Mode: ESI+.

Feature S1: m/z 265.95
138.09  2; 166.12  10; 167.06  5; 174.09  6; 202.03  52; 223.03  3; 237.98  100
Likely inorganic or metal-containing ion. This scan alone may not settle the call. Estimated probability 0.78. Eluted at 6 s. CE 35.

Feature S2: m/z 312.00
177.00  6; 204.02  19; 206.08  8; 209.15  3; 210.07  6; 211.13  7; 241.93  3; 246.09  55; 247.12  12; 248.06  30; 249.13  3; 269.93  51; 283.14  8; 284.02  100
Likely inorganic or metal-containing ion. This scan alone may not settle the call. Estimated probability 0.78. Eluted at 21 s. CE 35.

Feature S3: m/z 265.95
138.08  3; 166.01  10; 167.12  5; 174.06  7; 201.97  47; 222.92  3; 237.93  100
Likely inorganic or metal-containing ion. Estimated probability 0.80. Eluted at 37 s. CE 35.

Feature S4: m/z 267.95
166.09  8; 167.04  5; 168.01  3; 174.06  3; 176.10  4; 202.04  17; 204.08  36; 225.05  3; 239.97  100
Likely inorganic or metal-containing ion. This scan alone may not settle the call. Estimated probability 0.78. Eluted at 49 s. CE 35.

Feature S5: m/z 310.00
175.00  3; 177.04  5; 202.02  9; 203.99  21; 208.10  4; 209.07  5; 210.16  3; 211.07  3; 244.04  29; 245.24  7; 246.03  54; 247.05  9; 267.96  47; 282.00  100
Likely inorganic or metal-containing ion. This scan alone may not settle the call. Estimated probability 0.78. Eluted at 59 s. CE 35.

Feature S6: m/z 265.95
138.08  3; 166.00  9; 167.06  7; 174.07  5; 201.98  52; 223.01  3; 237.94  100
Likely inorganic or metal-containing ion. This scan alone may not settle the call. Estimated probability 0.78. Eluted at 78 s. CE 35.

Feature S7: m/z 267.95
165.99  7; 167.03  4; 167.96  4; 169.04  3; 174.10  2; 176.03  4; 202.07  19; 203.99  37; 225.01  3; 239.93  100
Likely inorganic or metal-containing ion. This scan alone may not settle the call. Estimated probability 0.78. Eluted at 79 s. CE 35.

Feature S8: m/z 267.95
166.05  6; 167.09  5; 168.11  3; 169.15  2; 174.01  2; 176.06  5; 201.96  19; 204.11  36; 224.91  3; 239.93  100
Likely inorganic or metal-containing ion. Estimated probability 0.80. Eluted at 101 s. CE 35.

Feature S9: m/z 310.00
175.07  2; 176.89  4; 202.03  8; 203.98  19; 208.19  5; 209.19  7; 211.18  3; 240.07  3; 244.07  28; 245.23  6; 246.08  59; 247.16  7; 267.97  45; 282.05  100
Likely inorganic or metal-containing ion. This scan alone may not settle the call. Estimated probability 0.78. Eluted at 102 s. CE 35.

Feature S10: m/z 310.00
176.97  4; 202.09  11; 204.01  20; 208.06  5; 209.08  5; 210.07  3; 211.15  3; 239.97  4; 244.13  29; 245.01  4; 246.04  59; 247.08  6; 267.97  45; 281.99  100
Likely inorganic or metal-containing ion. This scan alone may not settle the call. Estimated probability 0.78. Eluted at 133 s. CE 35.

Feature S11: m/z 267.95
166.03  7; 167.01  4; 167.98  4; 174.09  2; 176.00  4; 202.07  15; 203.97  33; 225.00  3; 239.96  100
Likely inorganic or metal-containing ion. This scan alone may not settle the call. Estimated probability 0.78. Eluted at 135 s. CE 35.

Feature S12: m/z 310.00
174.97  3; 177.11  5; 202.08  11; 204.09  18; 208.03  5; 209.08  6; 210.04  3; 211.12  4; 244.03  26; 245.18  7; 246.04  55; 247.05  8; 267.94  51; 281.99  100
Likely inorganic or metal-containing ion. This scan alone may not settle the call. Estimated probability 0.78. Eluted at 195 s. CE 35.

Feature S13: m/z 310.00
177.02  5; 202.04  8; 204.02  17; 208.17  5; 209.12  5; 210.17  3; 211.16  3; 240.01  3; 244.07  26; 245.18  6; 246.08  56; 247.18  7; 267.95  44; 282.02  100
Likely inorganic or metal-containing ion. This scan alone may not settle the call. Estimated probability 0.78. Eluted at 218 s. CE 35.

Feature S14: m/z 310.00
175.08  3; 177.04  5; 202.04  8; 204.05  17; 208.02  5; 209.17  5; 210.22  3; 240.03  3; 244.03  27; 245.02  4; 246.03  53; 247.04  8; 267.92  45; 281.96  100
Likely inorganic or metal-containing ion. This scan alone may not settle the call. Estimated probability 0.78. Eluted at 240 s. CE 35.

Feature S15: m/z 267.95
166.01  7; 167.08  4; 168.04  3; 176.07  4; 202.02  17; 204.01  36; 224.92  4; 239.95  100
Likely inorganic or metal-containing ion. This scan alone may not settle the call. Estimated probability 0.78. Eluted at 248 s. CE 35.

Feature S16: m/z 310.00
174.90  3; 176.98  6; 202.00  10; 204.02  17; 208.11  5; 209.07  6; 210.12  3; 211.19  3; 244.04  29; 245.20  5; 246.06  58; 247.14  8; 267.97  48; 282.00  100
Likely inorganic or metal-containing ion. This scan alone may not settle the call. Estimated probability 0.78. Eluted at 293 s. CE 35.

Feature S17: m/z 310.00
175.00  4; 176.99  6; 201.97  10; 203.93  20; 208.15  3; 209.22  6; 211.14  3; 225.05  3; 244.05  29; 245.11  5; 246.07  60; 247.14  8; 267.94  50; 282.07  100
Likely inorganic or metal-containing ion. This scan alone may not settle the call. Estimated probability 0.78. Eluted at 340 s. CE 35.

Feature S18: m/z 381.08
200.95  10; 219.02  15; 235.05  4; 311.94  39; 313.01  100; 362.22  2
Likely inorganic or metal-containing ion. This scan alone may not settle the call. Estimated probability 0.78. Eluted at 385 s. CE 35.

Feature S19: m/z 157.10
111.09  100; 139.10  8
Best ion formula, uncertain: C7H13N2O2+. This scan alone may not settle the call. Estimated probability 0.72. Eluted at 389 s. CE 35.

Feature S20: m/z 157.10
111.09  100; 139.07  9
Best ion formula, uncertain: C7H13N2O2+. Eluted at 390 s. CE 35.

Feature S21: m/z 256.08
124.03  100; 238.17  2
Best ion formula, uncertain: C11H14NO6+. This scan alone may not settle the call. Eluted at 417 s. CE 35.

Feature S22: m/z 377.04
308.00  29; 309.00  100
Likely inorganic or metal-containing ion. This scan alone may not settle the call. Estimated probability 0.78. Eluted at 446 s. CE 35.

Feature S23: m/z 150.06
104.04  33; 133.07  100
Best ion formula, uncertain: C5H12NO2S+. This scan alone may not settle the call. Eluted at 454 s. CE 35.

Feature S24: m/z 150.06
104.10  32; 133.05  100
Best ion formula, uncertain: C5H12NO2S+. This scan alone may not settle the call. Eluted at 457 s. CE 35.

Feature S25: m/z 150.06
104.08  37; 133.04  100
Best ion formula, uncertain: C5H12NO2S+. This scan alone may not settle the call. Eluted at 459 s. CE 35.

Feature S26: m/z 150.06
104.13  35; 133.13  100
Best ion formula, uncertain: C5H12NO2S+. This scan alone may not settle the call. Eluted at 461 s. CE 35.

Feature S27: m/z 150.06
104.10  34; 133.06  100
Best ion formula, uncertain: C5H12NO2S+. This scan alone may not settle the call. Eluted at 464 s. CE 35.

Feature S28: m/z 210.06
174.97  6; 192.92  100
Best ion formula, uncertain: C6H12NO7+. Another ion of the same compound would help confirm this. Eluted at 483 s. CE 35.

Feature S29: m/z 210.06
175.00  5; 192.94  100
Best ion formula, uncertain: C6H12NO7+. Another ion of the same compound would help confirm this. Eluted at 486 s. CE 35.

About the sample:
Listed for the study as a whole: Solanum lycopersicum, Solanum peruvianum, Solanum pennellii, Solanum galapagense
Acquired on: LTQ-FT (Thermo Fisher Scientific)
Sample: cultivar: LA1589; organism: Solanum pimpinellifolium; tissue: fruit
Title: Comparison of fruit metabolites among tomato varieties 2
